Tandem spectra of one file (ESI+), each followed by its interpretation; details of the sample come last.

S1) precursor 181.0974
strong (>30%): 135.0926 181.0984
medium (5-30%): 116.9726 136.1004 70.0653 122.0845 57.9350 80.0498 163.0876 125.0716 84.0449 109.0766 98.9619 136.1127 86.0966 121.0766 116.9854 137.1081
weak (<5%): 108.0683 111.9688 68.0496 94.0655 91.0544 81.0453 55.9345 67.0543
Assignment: Ion formula C9H13N2O2+; adduct and structure open. This scan alone may not settle the call. tR 3.3 min.

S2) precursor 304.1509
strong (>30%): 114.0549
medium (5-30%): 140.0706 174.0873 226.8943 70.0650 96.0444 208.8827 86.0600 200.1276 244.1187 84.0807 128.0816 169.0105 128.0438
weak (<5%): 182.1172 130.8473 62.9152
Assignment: Likely formula C12H21N3O6 ([M+H]+, ion C12H22N3O6+). Confidence 0.86. tR 3.0 min.
Peaks: 70.0650 C4H8N+; 84.0807 C5H10N+; 86.0600 C4H8NO+; 96.0444 C5H6NO+; 114.0549 C5H8NO2+; 128.0816 C5H10N3O+; 140.0706 C7H10NO2+; 174.0873 C6H12N3O3+; 182.1172 C10H16NO2+; 200.1276 C10H18NO3+; 244.1187 C11H18NO5+

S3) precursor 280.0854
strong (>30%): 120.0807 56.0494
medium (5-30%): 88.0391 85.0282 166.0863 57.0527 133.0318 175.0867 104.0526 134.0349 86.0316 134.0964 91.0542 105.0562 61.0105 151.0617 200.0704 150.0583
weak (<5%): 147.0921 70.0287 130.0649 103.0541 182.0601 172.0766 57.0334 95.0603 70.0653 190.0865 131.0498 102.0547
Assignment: Likely formula C10H17NO6S ([M+H]+, ion C10H18NO6S+). Class: Carboxylic acids and derivatives. This scan alone may not settle the call. Confidence 0.89. tR 2.6 min.
Candidates for C10H17NO6S [M+H]+, with the chance of each: CSCCC(NC(=O)CCC(O)C(=O)O)C(=O)O (in silico), p=0.16; not listed, p=0.84
Peaks: 56.0494 C3H6N+; 61.0105 C2H5S+; 70.0287 C3H4NO+; 85.0282 C4H5O2+; 88.0391 C3H6NO2+; 91.0542 C7H7+; 103.0541 C8H7+; 104.0526 C4H10NS+; 120.0807 C8H10N+; 130.0649 C9H8N+; 133.0318 C5H9O2S+; 134.0964 C9H12N+; 150.0583 C5H12NO2S+; 166.0863 C9H12NO2+

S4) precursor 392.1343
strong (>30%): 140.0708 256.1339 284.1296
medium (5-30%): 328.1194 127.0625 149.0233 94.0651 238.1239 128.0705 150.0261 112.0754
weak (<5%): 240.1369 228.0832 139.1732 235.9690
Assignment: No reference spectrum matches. Formula: undetermined. Low-mass fragments fit 140.0708 C7H10NO2+, 128.0705 C6H10NO2+, 112.0754 C6H10NO+, 94.0651 C6H8N+. tR 4.6 min.

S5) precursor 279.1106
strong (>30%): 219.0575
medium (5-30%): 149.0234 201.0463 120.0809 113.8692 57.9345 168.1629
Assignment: Ion formula C15H16N2NaO2+; adduct and structure open. This ion alone may not settle the call. Some main peaks are unassigned, so the spectrum may be mixed. tR 5.6 min.

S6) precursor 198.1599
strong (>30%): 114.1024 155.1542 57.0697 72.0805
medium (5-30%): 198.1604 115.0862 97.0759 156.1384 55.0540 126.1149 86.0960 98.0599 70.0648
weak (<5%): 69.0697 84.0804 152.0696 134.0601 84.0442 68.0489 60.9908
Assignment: Ion formula probably C10H20N3O+. This ion alone may not settle the call. Confidence 0.88. tR 2.4 min.
Peaks: 55.0540 C4H7+; 57.0697 C4H9+; 70.0648 C4H8N+; 72.0805 C4H10N+; 86.0960 C5H12N+; 97.0759 C5H9N2+; 98.0599 C5H8NO+; 114.1024 C5H12N3+; 115.0862 C5H11N2O+; 155.1542 C9H19N2+; 156.1384 C9H18NO+; 198.1604 C10H20N3O+ precursor

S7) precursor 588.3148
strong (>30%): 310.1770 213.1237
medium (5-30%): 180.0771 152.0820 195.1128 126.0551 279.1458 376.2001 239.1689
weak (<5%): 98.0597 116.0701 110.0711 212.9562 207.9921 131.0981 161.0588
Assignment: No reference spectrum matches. Formula: undetermined. Low-mass fragments fit 152.0820 C7H10N3O+, 126.0551 C6H8NO2+. tR 2.9 min.

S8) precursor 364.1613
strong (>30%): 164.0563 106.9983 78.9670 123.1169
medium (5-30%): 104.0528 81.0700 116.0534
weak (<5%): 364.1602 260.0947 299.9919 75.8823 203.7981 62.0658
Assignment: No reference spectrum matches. Candidate ion formulas, none certain: C16H30NO4S2+ (score 0.80, explains 86%). If right, neutral C16H29NO4S2, [M+H]+. Under C16H30NO4S2+: assigned ions: 164.0563 C6H14NS2+, 123.1169 C9H15+, 116.0534 C5H10NS+, 106.9983 C3H7S2+, 104.0528 C4H10NS+, 81.0700 C6H9+, 78.9670 CH3S2+. tR 4.6 min.

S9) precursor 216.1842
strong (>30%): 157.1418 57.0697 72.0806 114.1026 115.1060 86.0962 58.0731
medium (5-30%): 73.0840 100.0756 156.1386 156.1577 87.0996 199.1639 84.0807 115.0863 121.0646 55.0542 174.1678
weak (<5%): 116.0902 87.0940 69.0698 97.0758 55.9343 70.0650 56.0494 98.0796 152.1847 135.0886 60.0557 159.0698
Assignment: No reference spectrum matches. Formula: undetermined. Low-mass fragments fit 156.1386 C9H18NO+. tR 2.5 min.

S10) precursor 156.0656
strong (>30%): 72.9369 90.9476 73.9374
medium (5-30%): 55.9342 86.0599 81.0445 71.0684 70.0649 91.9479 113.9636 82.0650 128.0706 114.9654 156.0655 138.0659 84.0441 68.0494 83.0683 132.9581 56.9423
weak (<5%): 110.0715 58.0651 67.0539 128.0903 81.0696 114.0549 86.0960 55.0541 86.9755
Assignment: Ion formula C7H10NO3+; adduct and structure open. Possibly formed in the source. Some main peaks are unassigned, so the spectrum may be mixed. tR 3.4 min.

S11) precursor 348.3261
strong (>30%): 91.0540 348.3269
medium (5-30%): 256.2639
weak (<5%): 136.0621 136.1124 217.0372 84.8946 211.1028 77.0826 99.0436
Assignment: Likely formula C23H42NO ([M]+, ion C23H42NO+). Confidence 0.89. tR 8.1 min.
Candidates for C23H42NO [M]+, with the chance of each: CCCCCCCCCCCCC(O)C[N+](C)(C)Cc1ccccc1 (in silico), p=0.16; not listed, p=0.84
Peaks: 91.0540 C7H7+; 256.2639 C16H34NO+; 348.3269 C23H42NO+ precursor

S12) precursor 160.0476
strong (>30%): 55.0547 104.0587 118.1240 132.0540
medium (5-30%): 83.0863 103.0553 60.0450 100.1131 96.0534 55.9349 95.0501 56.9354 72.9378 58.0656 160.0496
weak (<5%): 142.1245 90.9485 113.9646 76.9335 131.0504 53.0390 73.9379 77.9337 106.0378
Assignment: Ion formula probably C10H7O2+. The selected precursor is its M+1 isotope peak. tR 3.6 min.

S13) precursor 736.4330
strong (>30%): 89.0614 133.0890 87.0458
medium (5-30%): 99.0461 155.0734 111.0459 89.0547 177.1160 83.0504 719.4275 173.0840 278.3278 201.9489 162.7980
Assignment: Ion formula probably C32H66NO17+. This scan alone may not settle the call. Some main peaks are unassigned, so the spectrum may be mixed. tR 4.5 min.

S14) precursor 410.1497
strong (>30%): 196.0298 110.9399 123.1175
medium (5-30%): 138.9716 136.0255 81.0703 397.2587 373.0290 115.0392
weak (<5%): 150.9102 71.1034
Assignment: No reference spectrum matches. Formula: undetermined. Low-mass fragments fit 115.0392 C5H7O3+, 81.0703 C6H9+. tR 6.3 min.

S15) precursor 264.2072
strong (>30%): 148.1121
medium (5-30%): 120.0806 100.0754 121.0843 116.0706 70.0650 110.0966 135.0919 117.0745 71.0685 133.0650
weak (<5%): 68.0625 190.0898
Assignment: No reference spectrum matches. Candidate ion formulas, none certain: C15H26N3O+ (score 0.69, explains 68%). If right, neutral C15H25N3O, [M+H]+. Under C15H26N3O+: main product ions: 148.1121 C10H14N+, 135.0919 C8H11N2+, 133.0650 C9H9O+, 120.0806 C8H10N+, 110.0966 C7H12N+, 100.0754 C5H10NO+, 70.0650 C4H8N+. tR 3.2 min.

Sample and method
Species: Amycolatopsis japonicum
Mass spectrometer: Orbitrap ID-X
Preparation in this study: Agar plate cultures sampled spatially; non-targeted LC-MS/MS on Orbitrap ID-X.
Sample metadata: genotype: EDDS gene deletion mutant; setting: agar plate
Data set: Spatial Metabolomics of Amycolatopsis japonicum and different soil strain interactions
Tags: Amycolatopsis japonicum, Soil bacteria, Metabolic interaction
